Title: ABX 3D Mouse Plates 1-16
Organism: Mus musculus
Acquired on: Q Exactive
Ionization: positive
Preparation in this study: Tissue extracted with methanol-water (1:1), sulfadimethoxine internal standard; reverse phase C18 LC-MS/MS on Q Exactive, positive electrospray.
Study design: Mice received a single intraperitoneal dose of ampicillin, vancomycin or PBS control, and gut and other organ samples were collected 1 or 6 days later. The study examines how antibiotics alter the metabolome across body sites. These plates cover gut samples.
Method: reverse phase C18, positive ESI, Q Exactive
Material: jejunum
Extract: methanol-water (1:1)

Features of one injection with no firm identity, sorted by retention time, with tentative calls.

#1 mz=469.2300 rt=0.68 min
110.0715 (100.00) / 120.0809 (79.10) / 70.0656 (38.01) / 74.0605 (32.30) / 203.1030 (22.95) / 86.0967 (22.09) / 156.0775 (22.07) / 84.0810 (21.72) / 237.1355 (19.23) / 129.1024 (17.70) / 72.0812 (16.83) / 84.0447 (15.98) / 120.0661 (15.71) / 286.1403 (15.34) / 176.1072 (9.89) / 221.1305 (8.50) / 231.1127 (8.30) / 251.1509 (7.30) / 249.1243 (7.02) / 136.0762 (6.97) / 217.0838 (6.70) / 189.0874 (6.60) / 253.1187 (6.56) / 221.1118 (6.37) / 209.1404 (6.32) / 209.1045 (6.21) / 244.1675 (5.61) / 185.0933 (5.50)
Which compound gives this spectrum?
By mass alone: 136.0762 C8H10NO+, 120.0809 C8H10N+, 120.0661 C4H10NO3+, 110.0715 C5H8N3+, 86.0967 C5H12N+, 84.0810 C5H10N+, 84.0447 C4H6NO+, 74.0605 C3H8NO+, 72.0812 C4H10N+, 70.0656 C4H8N+. Possible markers: 120.0809 (phenylalanine immonium), 110.0715 (histidine immonium), 86.0967 (leucine or isoleucine immonium).

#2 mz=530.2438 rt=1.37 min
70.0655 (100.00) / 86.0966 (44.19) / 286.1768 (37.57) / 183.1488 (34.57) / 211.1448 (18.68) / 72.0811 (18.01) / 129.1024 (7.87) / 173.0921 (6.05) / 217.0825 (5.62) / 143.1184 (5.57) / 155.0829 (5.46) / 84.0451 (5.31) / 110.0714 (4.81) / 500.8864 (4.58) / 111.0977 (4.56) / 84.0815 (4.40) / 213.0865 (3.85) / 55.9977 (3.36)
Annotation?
Best ion formula, uncertain: C21H40NO14+. The call may need more than this one scan.

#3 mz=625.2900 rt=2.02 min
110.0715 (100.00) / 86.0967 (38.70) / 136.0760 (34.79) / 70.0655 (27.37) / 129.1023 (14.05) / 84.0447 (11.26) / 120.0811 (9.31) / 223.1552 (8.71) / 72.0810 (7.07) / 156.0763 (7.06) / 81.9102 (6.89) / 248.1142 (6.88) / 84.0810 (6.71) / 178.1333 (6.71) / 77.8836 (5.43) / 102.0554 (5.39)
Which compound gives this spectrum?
By mass alone: 136.0760 C8H10NO+, 120.0811 C8H10N+, 110.0715 C5H8N3+, 102.0554 C4H8NO2+, 86.0967 C5H12N+, 84.0810 C5H10N+, 84.0447 C4H6NO+, 72.0810 C4H10N+, 70.0655 C4H8N+. Possible markers: 136.0760 (tyrosine immonium), 110.0715 (histidine immonium), 86.0967 (leucine or isoleucine immonium).

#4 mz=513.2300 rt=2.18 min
70.0655 (100.00) "C4H8N+" / 110.0714 (99.17) "C5H8N3+" / 156.0771 (76.61) "C6H10N3O2+" / 86.0967 (70.51) "C5H12N+" / 84.0446 (41.65) "C4H6NO+" / 72.0811 (36.52) "C4H10N+" / 84.0811 (31.93) "C5H10N+" / 129.1026 (27.69) / 136.0758 (17.14) "C8H10NO+" / 102.0551 (11.92) "C4H8NO2+" / 101.0711 (11.26) "C4H9N2O+" / 217.0825 (10.16) "C8H13N2O5+" / 269.1604 (9.88) / 130.0864 (9.79) "C6H12NO2+" / 88.0392 (8.58) "C3H6NO2+" / 120.0811 (5.97) "C8H10N+" / 133.0610 (5.87) "C4H9N2O3+" / 256.0919 (5.55) / 74.0605 (5.01) "C3H8NO+" / 300.1164 (5.01) / 155.0814 (4.84) "C7H11N2O2+" / 104.0531 (4.83) / 249.0987 (4.78) "C11H13N4O3+" / 56.0500 (4.74) "C3H6N+" / 270.1078 (4.73) / 147.1135 (4.71) "C6H15N2O2+" / 185.1652 (4.63) "C10H21N2O+" / 213.0870 (4.59) "C9H13N2O4+"
What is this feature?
C21H33N6O9+; most likely C21H32N6O9 as [M+H]+. No structure assigned.
Chance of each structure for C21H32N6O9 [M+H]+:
  CC(C)CC(NC(=O)C(CCC(=O)O)NC(=O)C(N)CC(=O)O)C(=O)NC(Cc1cnc[nH]1)C(=O)O (in silico), p=7%
  CCC(C)C(NC(=O)C(CCC(=O)O)NC(=O)C(N)CC(=O)O)C(=O)NC(Cc1cnc[nH]1)C(=O)O (in silico), p=5%
  other, p=88%

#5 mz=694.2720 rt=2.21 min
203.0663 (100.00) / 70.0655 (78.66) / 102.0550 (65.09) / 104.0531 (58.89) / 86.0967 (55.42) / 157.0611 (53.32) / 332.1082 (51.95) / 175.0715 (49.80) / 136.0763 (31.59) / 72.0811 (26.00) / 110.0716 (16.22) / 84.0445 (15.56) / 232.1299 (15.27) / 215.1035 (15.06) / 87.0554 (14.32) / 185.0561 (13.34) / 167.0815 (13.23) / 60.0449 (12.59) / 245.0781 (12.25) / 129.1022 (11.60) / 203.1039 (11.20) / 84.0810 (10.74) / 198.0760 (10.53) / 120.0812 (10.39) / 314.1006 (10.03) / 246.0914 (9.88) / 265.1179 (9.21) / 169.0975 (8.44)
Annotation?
By mass alone: 169.0975 C8H13N2O2+, 167.0815 C8H11N2O2+, 157.0611 C6H9N2O3+, 136.0763 C8H10NO+, 120.0812 C8H10N+, 110.0716 C5H8N3+, 102.0550 C4H8NO2+, 87.0554 C3H7N2O+, 86.0967 C5H12N+, 84.0810 C5H10N+, 84.0445 C4H6NO+, 72.0811 C4H10N+, 70.0655 C4H8N+, 60.0449 C2H6NO+. Possible markers: 136.0763 (tyrosine immonium), 110.0716 (histidine immonium), 86.0967 (leucine or isoleucine immonium).

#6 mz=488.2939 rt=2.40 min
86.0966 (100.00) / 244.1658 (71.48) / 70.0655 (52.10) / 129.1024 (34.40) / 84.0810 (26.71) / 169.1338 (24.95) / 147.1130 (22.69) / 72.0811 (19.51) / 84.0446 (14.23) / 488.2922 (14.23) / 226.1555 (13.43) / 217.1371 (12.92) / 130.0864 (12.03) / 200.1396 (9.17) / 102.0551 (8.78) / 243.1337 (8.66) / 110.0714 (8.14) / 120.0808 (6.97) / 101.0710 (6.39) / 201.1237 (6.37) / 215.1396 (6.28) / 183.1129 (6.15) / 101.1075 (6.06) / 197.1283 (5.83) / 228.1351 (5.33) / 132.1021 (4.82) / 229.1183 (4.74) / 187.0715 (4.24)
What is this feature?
Tentative formulas, best first: C27H42N3O3S+ (97% of fragment height). By mass alone: 169.1338 C9H17N2O+, 147.1130 C6H15N2O2+, 130.0864 C6H12NO2+, 120.0808 C8H10N+, 110.0714 C5H8N3+, 102.0551 C4H8NO2+, 101.1075 C5H13N2+, 101.0710 C4H9N2O+, 86.0966 C5H12N+, 84.0810 C5H10N+, 84.0446 C4H6NO+, 72.0811 C4H10N+, 70.0655 C4H8N+. Possible markers: 86.0966 (leucine or isoleucine immonium), 84.0810 (lysine or pipecolate immonium), 70.0655 (proline immonium).

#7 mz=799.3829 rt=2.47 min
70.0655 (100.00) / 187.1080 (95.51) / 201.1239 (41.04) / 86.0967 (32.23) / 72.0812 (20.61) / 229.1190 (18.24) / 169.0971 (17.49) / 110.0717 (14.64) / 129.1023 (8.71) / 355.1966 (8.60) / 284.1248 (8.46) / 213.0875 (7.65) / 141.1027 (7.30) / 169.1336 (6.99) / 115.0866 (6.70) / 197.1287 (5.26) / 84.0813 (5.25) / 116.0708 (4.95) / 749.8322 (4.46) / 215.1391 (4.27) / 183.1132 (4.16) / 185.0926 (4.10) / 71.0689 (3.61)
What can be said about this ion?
By mass alone: 169.1336 C9H17N2O+, 169.0971 C8H13N2O2+, 141.1027 C7H13N2O+, 115.0866 C5H11N2O+, 110.0717 C5H8N3+, 86.0967 C5H12N+, 84.0813 C5H10N+, 72.0812 C4H10N+, 70.0655 C4H8N+. Possible markers: 86.0967 (leucine or isoleucine immonium), 70.0655 (proline immonium).

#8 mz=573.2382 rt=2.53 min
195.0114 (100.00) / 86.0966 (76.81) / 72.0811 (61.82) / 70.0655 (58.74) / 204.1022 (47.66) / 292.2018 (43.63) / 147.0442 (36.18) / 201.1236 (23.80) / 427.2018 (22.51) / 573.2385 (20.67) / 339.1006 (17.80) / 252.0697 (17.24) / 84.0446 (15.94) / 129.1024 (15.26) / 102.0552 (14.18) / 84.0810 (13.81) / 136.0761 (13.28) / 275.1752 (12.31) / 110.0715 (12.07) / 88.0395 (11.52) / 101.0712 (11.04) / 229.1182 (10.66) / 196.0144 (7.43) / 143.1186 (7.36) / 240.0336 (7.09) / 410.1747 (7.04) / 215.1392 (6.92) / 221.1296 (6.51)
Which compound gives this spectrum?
Tentative formulas, best first: C22H38N4NaO12+ (100% of fragment height). By mass alone: 143.1186 C7H15N2O+, 136.0761 C8H10NO+, 110.0715 C5H8N3+, 102.0552 C4H8NO2+, 101.0712 C4H9N2O+, 88.0395 C3H6NO2+, 86.0966 C5H12N+, 84.0810 C5H10N+, 84.0446 C4H6NO+, 72.0811 C4H10N+, 70.0655 C4H8N+. Possible markers: 86.0966 (leucine or isoleucine immonium), 84.0446 (glutamate or glutamine fragment), 70.0655 (proline immonium).

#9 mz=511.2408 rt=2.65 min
136.0759 (100.00) "C8H10NO+" / 86.0966 (52.69) "C5H12N+" / 70.0655 (36.01) "C4H8N+" / 110.0714 (25.63) "C5H8N3+" / 72.0812 (15.52) "C4H10N+" / 120.0809 (14.95) "C8H10N+" / 295.1655 (12.55) "C15H23N2O4+" / 84.0446 (12.14) "C4H6NO+" / 217.0825 (11.85) "C8H13N2O5+" / 74.0604 (9.74) "C3H8NO+" / 129.1026 (9.45) / 84.0810 (9.23) "C5H10N+" / 102.0552 (7.89) "C4H8NO2+" / 171.0764 (7.64) "C7H11N2O3+" / 215.1395 (6.13) "C10H19N2O3+" / 189.0874 (5.80) "C7H13N2O4+" / 101.0710 (5.40) "C4H9N2O+" / 129.0656 (4.25) "C5H9N2O2+" / 137.0794 (3.80) / 156.0768 (3.64) / 56.0500 (3.22) / 251.1034 (3.13) / 130.0499 (3.02)
What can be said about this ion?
C23H35N4O9+; most likely C23H34N4O9 as [M+H]+. No structure assigned. A better scan would help confirm this.

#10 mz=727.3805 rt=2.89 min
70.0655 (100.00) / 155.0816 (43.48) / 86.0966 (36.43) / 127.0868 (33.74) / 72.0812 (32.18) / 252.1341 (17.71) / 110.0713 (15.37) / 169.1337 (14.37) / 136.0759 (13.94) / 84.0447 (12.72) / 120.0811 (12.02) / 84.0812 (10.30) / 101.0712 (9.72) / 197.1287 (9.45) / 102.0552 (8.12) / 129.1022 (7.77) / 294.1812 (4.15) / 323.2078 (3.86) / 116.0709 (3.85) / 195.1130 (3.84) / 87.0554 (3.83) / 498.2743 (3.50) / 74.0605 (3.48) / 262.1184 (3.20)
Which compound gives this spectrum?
By mass alone: 169.1337 C9H17N2O+, 155.0816 C7H11N2O2+, 136.0759 C8H10NO+, 127.0868 C6H11N2O+, 120.0811 C8H10N+, 110.0713 C5H8N3+, 102.0552 C4H8NO2+, 101.0712 C4H9N2O+, 86.0966 C5H12N+, 84.0812 C5H10N+, 84.0447 C4H6NO+, 72.0812 C4H10N+, 70.0655 C4H8N+. Possible markers: 110.0713 (histidine immonium), 86.0966 (leucine or isoleucine immonium), 70.0655 (proline immonium).

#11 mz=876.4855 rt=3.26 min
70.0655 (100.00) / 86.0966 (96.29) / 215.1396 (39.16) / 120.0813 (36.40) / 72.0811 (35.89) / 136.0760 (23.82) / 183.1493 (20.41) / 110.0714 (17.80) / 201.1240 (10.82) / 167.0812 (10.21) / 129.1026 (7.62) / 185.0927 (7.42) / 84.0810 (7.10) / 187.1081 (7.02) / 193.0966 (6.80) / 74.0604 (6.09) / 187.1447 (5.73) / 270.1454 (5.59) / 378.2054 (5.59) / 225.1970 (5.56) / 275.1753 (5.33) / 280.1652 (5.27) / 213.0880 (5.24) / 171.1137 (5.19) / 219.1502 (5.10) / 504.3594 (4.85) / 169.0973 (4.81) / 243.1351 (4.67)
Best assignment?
By mass alone: 136.0760 C8H10NO+, 120.0813 C8H10N+, 110.0714 C5H8N3+, 86.0966 C5H12N+, 84.0810 C5H10N+, 74.0604 C3H8NO+, 72.0811 C4H10N+, 70.0655 C4H8N+. Possible markers: 136.0760 (tyrosine immonium), 120.0813 (phenylalanine immonium), 110.0714 (histidine immonium).

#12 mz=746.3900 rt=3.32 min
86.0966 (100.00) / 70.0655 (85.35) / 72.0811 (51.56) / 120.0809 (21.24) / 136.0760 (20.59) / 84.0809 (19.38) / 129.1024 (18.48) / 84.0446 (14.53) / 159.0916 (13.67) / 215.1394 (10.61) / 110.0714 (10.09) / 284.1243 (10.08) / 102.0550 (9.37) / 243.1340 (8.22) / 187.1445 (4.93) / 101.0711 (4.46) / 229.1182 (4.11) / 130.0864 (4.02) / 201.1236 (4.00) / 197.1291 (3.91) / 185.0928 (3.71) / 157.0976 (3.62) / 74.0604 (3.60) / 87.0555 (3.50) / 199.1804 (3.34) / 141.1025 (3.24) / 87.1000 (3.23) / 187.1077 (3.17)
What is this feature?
By mass alone: 159.0916 C10H11N2+, 136.0760 C8H10NO+, 120.0809 C8H10N+, 110.0714 C5H8N3+, 102.0550 C4H8NO2+, 86.0966 C5H12N+, 84.0809 C5H10N+, 84.0446 C4H6NO+, 72.0811 C4H10N+, 70.0655 C4H8N+. Possible markers: 136.0760 (tyrosine immonium), 120.0809 (phenylalanine immonium), 86.0966 (leucine or isoleucine immonium).

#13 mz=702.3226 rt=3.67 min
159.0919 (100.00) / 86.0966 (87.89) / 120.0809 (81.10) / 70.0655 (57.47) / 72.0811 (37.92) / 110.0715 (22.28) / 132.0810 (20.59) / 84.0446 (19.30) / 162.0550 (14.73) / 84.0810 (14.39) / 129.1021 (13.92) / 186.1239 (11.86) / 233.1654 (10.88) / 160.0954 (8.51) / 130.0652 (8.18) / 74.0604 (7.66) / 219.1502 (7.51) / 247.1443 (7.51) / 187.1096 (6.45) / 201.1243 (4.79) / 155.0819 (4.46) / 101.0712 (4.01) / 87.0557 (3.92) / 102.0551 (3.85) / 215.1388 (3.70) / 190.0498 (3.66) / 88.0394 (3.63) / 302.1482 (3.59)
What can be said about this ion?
By mass alone: 159.0919 C10H11N2+, 132.0810 C9H10N+, 130.0652 C9H8N+, 120.0809 C8H10N+, 110.0715 C5H8N3+, 86.0966 C5H12N+, 84.0810 C5H10N+, 84.0446 C4H6NO+, 74.0604 C3H8NO+, 72.0811 C4H10N+, 70.0655 C4H8N+. Possible markers: 159.0919 (tryptophan immonium), 120.0809 (phenylalanine immonium), 110.0715 (histidine immonium).

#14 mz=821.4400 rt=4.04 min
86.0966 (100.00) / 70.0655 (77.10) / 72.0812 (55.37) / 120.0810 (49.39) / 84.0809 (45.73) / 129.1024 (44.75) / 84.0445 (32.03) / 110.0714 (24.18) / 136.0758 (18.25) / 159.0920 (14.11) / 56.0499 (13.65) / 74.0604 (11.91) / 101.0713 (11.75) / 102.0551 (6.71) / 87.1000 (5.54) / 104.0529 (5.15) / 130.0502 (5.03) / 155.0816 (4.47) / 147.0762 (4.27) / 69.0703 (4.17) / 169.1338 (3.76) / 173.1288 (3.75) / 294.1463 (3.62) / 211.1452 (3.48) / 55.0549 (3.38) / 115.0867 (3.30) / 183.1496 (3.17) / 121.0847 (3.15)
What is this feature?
By mass alone: 159.0920 C10H11N2+, 136.0758 C8H10NO+, 130.0502 C5H8NO3+, 120.0810 C8H10N+, 110.0714 C5H8N3+, 102.0551 C4H8NO2+, 101.0713 C4H9N2O+, 86.0966 C5H12N+, 84.0809 C5H10N+, 84.0445 C4H6NO+, 74.0604 C3H8NO+, 72.0812 C4H10N+, 70.0655 C4H8N+, 56.0499 C3H6N+. Possible markers: 136.0758 (tyrosine immonium), 120.0810 (phenylalanine immonium), 110.0714 (histidine immonium).

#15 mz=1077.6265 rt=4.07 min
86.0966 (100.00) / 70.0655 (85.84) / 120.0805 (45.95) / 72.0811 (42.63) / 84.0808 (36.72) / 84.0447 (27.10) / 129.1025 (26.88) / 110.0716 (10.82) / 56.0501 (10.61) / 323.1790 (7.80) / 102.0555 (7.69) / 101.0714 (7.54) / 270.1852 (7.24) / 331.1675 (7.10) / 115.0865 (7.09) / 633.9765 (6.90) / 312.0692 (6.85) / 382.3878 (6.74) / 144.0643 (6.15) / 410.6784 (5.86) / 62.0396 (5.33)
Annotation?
By mass alone: 120.0805 C8H10N+, 115.0865 C5H11N2O+, 110.0716 C5H8N3+, 102.0555 C4H8NO2+, 101.0714 C4H9N2O+, 86.0966 C5H12N+, 84.0808 C5H10N+, 84.0447 C4H6NO+, 72.0811 C4H10N+, 70.0655 C4H8N+, 56.0501 C3H6N+. Possible markers: 120.0805 (phenylalanine immonium), 86.0966 (leucine or isoleucine immonium), 84.0808 (lysine or pipecolate immonium).

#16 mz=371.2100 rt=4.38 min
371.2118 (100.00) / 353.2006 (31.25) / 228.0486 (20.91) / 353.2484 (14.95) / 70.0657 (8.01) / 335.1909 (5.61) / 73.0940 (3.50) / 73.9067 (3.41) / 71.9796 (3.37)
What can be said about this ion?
Losses from the precursor: H2O to 353.2006. By mass alone: 70.0657 C4H8N+. Possible markers: 70.0657 (proline immonium).

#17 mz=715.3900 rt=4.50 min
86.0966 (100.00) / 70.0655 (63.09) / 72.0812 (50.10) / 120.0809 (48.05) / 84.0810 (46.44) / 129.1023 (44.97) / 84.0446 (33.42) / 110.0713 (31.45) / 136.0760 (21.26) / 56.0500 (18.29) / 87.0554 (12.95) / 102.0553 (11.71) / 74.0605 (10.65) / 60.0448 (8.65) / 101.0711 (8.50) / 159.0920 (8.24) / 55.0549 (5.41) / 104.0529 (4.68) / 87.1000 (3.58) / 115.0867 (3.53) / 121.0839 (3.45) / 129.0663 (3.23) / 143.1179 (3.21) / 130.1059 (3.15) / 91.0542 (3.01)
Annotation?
By mass alone: 159.0920 C10H11N2+, 136.0760 C8H10NO+, 120.0809 C8H10N+, 110.0713 C5H8N3+, 102.0553 C4H8NO2+, 101.0711 C4H9N2O+, 87.0554 C3H7N2O+, 86.0966 C5H12N+, 84.0810 C5H10N+, 84.0446 C4H6NO+, 74.0605 C3H8NO+, 72.0812 C4H10N+, 70.0655 C4H8N+, 60.0448 C2H6NO+, 56.0500 C3H6N+, 55.0549 C4H7+. Possible markers: 136.0760 (tyrosine immonium), 120.0809 (phenylalanine immonium), 110.0713 (histidine immonium).

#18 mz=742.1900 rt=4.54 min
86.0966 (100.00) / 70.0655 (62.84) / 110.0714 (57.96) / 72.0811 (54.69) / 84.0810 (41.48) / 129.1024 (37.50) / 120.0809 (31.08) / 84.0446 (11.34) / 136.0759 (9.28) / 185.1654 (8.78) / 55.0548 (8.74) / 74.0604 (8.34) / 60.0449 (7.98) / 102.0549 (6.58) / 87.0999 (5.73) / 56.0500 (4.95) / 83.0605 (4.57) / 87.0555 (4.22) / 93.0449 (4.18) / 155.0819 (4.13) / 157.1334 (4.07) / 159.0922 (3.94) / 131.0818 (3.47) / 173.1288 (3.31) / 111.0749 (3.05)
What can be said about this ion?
Tentative formulas, best first: C25H36N5O21+ (97% of fragment height). By mass alone: 136.0759 C8H10NO+, 120.0809 C8H10N+, 110.0714 C5H8N3+, 102.0549 C4H8NO2+, 86.0966 C5H12N+, 84.0810 C5H10N+, 84.0446 C4H6NO+, 74.0604 C3H8NO+, 72.0811 C4H10N+, 70.0655 C4H8N+, 60.0449 C2H6NO+, 55.0548 C4H7+. Possible markers: 120.0809 (phenylalanine immonium), 110.0714 (histidine immonium), 86.0966 (leucine or isoleucine immonium).

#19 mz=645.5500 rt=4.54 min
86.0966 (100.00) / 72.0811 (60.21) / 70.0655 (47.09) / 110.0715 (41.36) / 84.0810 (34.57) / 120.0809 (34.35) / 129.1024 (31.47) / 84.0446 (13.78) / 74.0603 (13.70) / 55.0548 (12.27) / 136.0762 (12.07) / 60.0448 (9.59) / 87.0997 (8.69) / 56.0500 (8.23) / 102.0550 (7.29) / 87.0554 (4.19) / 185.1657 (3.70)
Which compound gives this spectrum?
By mass alone: 136.0762 C8H10NO+, 120.0809 C8H10N+, 110.0715 C5H8N3+, 102.0550 C4H8NO2+, 86.0966 C5H12N+, 84.0810 C5H10N+, 84.0446 C4H6NO+, 74.0603 C3H8NO+, 72.0811 C4H10N+, 70.0655 C4H8N+, 60.0448 C2H6NO+, 56.0500 C3H6N+, 55.0548 C4H7+. Possible markers: 120.0809 (phenylalanine immonium), 110.0715 (histidine immonium), 86.0966 (leucine or isoleucine immonium).
